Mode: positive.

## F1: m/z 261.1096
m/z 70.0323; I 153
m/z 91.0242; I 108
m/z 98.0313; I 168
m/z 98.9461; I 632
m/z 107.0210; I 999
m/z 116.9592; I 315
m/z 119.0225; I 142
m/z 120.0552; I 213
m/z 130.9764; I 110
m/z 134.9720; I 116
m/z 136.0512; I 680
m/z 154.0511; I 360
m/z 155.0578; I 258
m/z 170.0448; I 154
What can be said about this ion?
Mass differences fit C3H9NO2 to 170.0448. Low-mass fragments fit 170.0448 C7H8NO4+, 120.0552 C6H6N3+. It comes off at 87 s.

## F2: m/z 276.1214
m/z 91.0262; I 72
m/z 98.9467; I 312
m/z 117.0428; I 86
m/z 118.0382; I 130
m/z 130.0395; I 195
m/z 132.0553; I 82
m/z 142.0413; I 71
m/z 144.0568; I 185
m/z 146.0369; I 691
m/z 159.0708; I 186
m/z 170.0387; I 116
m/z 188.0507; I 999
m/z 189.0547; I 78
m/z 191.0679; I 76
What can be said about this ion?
Low-mass fragments fit 132.0553 C7H6N3+, 130.0395 C7H4N3+. It comes off at 91 s.

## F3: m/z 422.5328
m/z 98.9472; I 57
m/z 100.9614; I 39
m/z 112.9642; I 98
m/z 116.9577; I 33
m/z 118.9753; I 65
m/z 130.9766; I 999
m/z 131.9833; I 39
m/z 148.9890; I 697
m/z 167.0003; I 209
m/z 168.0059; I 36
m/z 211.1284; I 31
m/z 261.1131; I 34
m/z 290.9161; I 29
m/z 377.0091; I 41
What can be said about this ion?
Likely inorganic or metal-containing ion. It comes off at 110 s.

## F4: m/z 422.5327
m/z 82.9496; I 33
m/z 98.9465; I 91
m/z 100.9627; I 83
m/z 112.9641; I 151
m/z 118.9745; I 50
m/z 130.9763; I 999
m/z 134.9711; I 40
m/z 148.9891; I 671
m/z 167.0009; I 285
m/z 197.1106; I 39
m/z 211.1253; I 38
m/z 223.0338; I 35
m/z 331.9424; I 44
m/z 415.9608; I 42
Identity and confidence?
Likely inorganic or metal-containing ion. It comes off at 111 s.

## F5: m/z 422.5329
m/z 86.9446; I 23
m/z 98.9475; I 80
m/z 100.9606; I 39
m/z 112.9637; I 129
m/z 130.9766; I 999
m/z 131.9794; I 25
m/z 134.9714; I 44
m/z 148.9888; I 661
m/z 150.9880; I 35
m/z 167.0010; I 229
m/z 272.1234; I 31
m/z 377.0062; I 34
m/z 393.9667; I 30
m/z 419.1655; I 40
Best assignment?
Likely inorganic or metal-containing ion. It comes off at 114 s.

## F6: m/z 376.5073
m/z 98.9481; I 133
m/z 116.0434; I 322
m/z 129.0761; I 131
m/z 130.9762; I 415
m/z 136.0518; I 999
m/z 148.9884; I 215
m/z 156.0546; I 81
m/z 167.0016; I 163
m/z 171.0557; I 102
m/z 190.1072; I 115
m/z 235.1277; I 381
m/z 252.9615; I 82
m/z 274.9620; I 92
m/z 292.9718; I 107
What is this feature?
Likely inorganic or metal-containing ion. This scan alone may not settle the call. It comes off at 115 s.

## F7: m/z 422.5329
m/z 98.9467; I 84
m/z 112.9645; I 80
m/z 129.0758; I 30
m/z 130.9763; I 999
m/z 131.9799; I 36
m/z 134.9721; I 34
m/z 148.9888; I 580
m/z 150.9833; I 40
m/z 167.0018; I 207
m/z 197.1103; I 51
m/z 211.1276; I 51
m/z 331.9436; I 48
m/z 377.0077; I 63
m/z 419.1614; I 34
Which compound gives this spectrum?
Likely inorganic or metal-containing ion. It comes off at 116 s.

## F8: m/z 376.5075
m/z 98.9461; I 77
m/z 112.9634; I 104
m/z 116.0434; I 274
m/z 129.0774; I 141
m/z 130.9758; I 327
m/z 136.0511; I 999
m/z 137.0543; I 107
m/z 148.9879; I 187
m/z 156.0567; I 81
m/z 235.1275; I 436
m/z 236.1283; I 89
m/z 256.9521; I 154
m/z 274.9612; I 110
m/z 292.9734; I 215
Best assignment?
Likely inorganic or metal-containing ion. This scan alone may not settle the call. It comes off at 116 s.

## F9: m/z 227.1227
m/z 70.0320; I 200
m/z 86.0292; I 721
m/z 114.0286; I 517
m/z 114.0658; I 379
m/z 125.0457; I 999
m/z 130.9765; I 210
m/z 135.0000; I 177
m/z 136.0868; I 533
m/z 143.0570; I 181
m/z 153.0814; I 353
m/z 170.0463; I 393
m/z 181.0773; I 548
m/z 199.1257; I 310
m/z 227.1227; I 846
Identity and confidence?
Low-mass fragments fit 114.0658 C4H8N3O+. It comes off at 124 s.

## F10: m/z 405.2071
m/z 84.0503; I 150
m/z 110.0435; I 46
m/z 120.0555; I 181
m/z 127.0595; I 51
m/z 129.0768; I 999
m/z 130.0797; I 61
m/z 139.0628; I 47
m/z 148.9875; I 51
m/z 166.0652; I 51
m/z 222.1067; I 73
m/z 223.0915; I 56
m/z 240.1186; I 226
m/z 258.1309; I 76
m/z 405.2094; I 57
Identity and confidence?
Likely magnesium adduct ion: MgC14H34N2O8Na+. It comes off at 126 s.

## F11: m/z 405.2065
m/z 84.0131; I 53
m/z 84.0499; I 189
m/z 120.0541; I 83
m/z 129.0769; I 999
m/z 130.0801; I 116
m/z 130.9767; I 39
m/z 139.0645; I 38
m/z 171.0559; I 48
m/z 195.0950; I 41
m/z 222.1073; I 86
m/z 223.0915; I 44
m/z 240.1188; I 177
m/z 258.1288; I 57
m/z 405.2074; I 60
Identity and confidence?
Likely magnesium adduct ion: MgC14H34N2O8Na+. It comes off at 128 s.

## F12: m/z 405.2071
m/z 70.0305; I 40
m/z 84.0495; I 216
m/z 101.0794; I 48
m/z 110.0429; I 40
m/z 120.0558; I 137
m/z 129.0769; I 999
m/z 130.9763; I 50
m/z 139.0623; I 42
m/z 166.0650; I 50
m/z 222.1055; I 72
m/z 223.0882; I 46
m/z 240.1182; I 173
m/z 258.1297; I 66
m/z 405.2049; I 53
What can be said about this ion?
Likely magnesium adduct ion: MgC14H34N2O8Na+. It comes off at 129 s.

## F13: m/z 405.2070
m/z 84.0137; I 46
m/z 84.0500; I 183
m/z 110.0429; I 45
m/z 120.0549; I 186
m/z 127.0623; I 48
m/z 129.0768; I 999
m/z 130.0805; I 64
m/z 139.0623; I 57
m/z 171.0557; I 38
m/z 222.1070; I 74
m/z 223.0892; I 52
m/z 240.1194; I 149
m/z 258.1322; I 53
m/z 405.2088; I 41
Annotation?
Likely magnesium adduct ion: MgC14H34N2O8Na+. It comes off at 131 s.

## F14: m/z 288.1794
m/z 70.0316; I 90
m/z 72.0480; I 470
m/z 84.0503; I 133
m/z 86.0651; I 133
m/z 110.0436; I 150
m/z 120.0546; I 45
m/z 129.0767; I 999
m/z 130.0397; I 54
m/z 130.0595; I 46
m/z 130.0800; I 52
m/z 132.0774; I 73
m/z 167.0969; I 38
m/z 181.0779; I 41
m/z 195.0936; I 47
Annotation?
Likely magnesium adduct ion: MgC13H28O5+. It comes off at 140 s.

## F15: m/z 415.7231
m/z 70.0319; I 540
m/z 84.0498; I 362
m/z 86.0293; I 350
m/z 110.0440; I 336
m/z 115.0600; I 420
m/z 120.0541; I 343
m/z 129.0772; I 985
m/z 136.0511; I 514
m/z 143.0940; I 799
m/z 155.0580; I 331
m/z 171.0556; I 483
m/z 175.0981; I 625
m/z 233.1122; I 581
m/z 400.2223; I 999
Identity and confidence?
No annotation. It comes off at 146 s.

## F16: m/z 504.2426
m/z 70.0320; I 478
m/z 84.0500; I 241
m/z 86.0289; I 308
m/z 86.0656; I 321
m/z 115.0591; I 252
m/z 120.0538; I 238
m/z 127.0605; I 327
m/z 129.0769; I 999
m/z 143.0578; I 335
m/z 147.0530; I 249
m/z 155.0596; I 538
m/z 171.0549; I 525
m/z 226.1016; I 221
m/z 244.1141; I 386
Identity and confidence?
Unassigned. It comes off at 154 s.

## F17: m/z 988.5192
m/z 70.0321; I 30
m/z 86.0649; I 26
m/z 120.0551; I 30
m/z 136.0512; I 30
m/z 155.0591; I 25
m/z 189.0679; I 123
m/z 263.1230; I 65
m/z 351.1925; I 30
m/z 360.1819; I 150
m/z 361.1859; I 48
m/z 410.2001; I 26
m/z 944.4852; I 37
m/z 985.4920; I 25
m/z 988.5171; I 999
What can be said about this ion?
Low-mass fragments fit 120.0551 C6H6N3+. It comes off at 213 s.

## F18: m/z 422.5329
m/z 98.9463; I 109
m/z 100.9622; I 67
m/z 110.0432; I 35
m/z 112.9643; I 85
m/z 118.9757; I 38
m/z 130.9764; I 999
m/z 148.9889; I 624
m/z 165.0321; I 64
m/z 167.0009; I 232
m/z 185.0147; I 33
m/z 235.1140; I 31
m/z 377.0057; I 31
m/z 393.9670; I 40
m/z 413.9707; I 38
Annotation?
Likely inorganic or metal-containing ion. It comes off at 232 s.

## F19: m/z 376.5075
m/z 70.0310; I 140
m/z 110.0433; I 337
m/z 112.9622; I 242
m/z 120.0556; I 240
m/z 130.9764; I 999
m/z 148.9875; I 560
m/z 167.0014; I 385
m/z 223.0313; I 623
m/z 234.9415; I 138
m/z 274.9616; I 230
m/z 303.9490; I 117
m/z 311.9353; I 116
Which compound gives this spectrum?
Likely inorganic or metal-containing ion. This scan alone may not settle the call. It comes off at 234 s.

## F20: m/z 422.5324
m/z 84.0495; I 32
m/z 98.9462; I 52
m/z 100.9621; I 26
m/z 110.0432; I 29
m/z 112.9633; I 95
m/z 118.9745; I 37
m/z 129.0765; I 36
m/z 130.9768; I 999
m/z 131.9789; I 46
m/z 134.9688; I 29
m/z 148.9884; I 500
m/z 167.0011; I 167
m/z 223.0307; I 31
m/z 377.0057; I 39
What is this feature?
Likely inorganic or metal-containing ion. It comes off at 235 s.

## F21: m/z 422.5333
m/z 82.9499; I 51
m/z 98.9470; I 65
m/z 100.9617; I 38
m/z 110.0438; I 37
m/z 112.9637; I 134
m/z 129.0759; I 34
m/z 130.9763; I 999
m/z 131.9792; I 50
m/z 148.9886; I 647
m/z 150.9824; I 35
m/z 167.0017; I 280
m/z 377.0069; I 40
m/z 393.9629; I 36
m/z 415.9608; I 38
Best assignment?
Likely inorganic or metal-containing ion. It comes off at 236 s.

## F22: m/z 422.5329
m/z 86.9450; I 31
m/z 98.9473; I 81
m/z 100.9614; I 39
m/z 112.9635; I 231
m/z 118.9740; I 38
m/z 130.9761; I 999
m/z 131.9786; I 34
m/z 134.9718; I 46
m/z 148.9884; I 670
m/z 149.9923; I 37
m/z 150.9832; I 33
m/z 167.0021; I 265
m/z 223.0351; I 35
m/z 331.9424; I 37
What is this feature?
Likely inorganic or metal-containing ion. It comes off at 238 s.

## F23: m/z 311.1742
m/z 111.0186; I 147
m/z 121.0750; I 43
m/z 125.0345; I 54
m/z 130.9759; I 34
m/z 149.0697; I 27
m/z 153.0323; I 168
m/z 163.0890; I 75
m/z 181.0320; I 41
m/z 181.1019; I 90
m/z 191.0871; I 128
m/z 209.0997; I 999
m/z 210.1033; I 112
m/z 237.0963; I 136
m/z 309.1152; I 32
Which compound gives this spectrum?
Low-mass fragments fit 125.0345 C5H5N2O2+, 111.0186 C4H3N2O2+. It comes off at 259 s.

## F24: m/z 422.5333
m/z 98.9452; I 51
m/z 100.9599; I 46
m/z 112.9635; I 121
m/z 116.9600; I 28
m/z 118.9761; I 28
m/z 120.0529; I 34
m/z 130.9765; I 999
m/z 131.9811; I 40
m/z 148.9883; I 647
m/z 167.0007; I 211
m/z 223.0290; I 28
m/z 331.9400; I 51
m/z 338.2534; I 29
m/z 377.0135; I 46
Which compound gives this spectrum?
Likely inorganic or metal-containing ion. It comes off at 271 s.

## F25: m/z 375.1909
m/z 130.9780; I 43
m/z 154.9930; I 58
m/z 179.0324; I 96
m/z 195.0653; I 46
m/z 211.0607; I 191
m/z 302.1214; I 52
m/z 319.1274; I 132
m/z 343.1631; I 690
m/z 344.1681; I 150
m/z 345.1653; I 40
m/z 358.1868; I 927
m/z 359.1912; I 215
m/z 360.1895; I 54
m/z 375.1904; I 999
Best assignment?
Mass differences fit CH4O to 343.1631, C4H8 to 319.1274. It comes off at 277 s.

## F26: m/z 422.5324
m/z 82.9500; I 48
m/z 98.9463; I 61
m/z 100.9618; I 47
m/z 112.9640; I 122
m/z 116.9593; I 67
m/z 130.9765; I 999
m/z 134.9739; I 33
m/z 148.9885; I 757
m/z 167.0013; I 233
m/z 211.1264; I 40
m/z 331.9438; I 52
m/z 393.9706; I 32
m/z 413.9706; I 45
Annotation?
Likely inorganic or metal-containing ion. It comes off at 279 s.

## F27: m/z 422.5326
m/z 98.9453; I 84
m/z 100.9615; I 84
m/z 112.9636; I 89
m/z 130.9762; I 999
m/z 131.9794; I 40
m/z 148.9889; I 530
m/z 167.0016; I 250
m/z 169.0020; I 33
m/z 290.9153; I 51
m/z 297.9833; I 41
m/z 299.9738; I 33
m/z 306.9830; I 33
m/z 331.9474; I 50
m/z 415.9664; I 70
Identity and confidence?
Likely inorganic or metal-containing ion. It comes off at 281 s.

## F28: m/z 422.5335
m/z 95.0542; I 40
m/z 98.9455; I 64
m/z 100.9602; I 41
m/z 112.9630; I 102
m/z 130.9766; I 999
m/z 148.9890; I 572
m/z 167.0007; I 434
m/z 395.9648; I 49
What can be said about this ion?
Likely inorganic or metal-containing ion. It comes off at 284 s.

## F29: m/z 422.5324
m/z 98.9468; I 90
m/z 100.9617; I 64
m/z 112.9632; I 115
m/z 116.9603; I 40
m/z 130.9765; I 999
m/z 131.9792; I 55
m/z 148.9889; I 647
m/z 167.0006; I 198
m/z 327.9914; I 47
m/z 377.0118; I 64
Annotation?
Likely inorganic or metal-containing ion. It comes off at 285 s.

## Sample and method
Species named by the depositors: Skin microbe isolates
Acquired on: impact HD
Preparation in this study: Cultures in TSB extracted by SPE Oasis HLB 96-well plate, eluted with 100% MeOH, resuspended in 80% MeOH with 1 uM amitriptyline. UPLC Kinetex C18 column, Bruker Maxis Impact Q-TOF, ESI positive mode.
Medium: TSB
Setting: human skin isolate
Material: culture extract of skin isolate
Extract: SPE HLB, 100% MeOH elution
Project: Human Skin Microbiome Isolates
Accession: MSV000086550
